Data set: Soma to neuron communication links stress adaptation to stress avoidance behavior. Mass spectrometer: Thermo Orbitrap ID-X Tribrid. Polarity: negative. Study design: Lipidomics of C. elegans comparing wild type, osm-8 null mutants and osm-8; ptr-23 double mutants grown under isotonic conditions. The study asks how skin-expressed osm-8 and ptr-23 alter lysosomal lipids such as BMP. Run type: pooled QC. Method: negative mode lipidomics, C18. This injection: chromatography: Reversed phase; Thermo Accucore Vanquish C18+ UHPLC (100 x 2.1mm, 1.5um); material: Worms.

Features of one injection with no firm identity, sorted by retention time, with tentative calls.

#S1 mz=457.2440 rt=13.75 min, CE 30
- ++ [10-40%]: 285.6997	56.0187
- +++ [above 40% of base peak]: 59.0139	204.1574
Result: Tentative composition C23H37O9-. This scan alone may not settle the call. Some main peaks are unassigned, so the spectrum may be mixed. The spectrum may be mixed.

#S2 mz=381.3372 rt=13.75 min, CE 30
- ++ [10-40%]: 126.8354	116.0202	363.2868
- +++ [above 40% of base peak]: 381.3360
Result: Tentative composition C24H45O3-. This scan alone may not settle the call. The spectrum may be mixed.

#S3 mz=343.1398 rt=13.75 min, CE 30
- ++ [10-40%]: 87.0088 [C3H3O3-]	139.0762 [C8H11O2-]	150.9402	343.1392 [C16H23O8- precursor]	204.9070
- +++ [above 40% of base peak]: 59.0139 [C2H3O2-]
Result: The ion is C16H23O8-. This scan alone may not settle the call. Confidence 0.95. The spectrum may be mixed.

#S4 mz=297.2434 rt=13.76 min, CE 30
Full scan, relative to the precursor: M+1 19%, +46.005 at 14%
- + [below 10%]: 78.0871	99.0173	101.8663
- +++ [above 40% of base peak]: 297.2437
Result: Tentative composition C18H33O3-.

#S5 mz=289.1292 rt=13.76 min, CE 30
- + [below 10%]: 54.0056	57.0347 [C3H5O-]	101.0242 [C4H5O3-]	174.8863
- ++ [10-40%]: 97.0659 [C6H9O-]
- +++ [above 40% of base peak]: 59.0138 [C2H3O2-]
Result: Tentative composition C13H21O7-. Confidence 0.77. The spectrum may be mixed.

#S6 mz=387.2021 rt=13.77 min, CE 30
- ++ [10-40%]: 387.2000 [C19H31O8- precursor]	143.0712 [C7H11O3-]	224.8955	70.0430	54.0271
- +++ [above 40% of base peak]: 59.0138 [C2H3O2-]
Result: The ion is C19H31O8-. This scan alone may not settle the call. Confidence 0.97. The spectrum may be mixed.

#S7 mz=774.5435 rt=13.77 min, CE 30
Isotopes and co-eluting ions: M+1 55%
- + [below 10%]: 286.9728	124.0022
- ++ [10-40%]: 301.2211	144.1211	195.7680
- +++ [above 40% of base peak]: 281.2483 [C18H33O2-]
Result: Tentatively the lipid PE O-40:7 (C45H78NO7P, [M-H]-). Confidence 0.52.

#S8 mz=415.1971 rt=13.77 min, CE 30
- ++ [10-40%]: 87.0088 [C3H3O3-]	163.0892
- +++ [above 40% of base peak]: 59.0138 [C2H3O2-]
Result: The ion is C20H31O9-. This scan alone may not settle the call. Confidence 0.94. The spectrum may be mixed.

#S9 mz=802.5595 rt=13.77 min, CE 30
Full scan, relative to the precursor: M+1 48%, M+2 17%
- + [below 10%]: 154.9426	600.9480	232.7339	521.7067	254.0320	325.3336
- ++ [10-40%]: 283.2624	802.5605 [C43H81NO10P- precursor]
- +++ [above 40% of base peak]: 281.2484 [C18H33O2-]
Result: Tentative composition C43H81NO10P-. Confidence 0.83.
Possible structures for C43H82NO10P [M-H]- (probability): 9% CCCCCCCCC=CCCCCCCCC(=O)OC(COC(=O)CCCCCCCCCCCCCCCCC)COP(=O)(O)OCCNCC(=O)O; 7% CCCCCCCCC=CCCCCCCCC(=O)OCC(COP(=O)(O)OCC(N)(CO)CO)OC(=O)CCCCCCCC=CCCCCCCCC; 84% other

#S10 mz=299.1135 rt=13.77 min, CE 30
- +++ [above 40% of base peak]: 59.0138 [C2H3O2-]	87.0091 [C3H3O3-]	281.2092	113.0614 [C6H9O2-]	232.2871	217.0033	58.8922
Result: Tentative composition C14H19O7-. This scan alone may not settle the call. Confidence 0.88. The spectrum may be mixed.

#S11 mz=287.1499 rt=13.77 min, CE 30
- + [below 10%]: 185.9620	87.0086 [C3H3O3-]	186.9387
- ++ [10-40%]: 227.9738	203.9733
- +++ [above 40% of base peak]: 59.0138 [C2H3O2-]
Result: Tentative composition C14H23O6-. Confidence 0.57. The spectrum may be mixed.

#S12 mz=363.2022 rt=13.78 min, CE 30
- ++ [10-40%]: 63.9867	113.0609 [C6H9O2-]	71.0718
- +++ [above 40% of base peak]: 59.0139 [C2H3O2-]
Result: Tentative composition C17H31O8-. Confidence 0.90. The spectrum may be mixed.

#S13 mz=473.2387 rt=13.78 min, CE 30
- ++ [10-40%]: 384.6586	143.0716 [C7H11O3-]	328.8938
- +++ [above 40% of base peak]: 59.0139 [C2H3O2-]
Result: Tentative composition C23H37O10-. Confidence 0.85. The spectrum may be mixed.

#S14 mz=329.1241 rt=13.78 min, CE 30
- +++ [above 40% of base peak]: 59.0139 [C2H3O2-]	87.0088 [C3H3O3-]	143.0714 [C7H11O3-]
Result: The ion is C15H21O8-. This scan alone may not settle the call. Confidence 0.90. The spectrum may be mixed.

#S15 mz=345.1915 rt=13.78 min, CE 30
- ++ [10-40%]: 87.0090 [C3H3O3-]	216.8569	77.9622	66.8831
- +++ [above 40% of base peak]: 59.0139 [C2H3O2-]
Result: Tentative composition C17H29O7-. Confidence 0.85. The spectrum may be mixed.
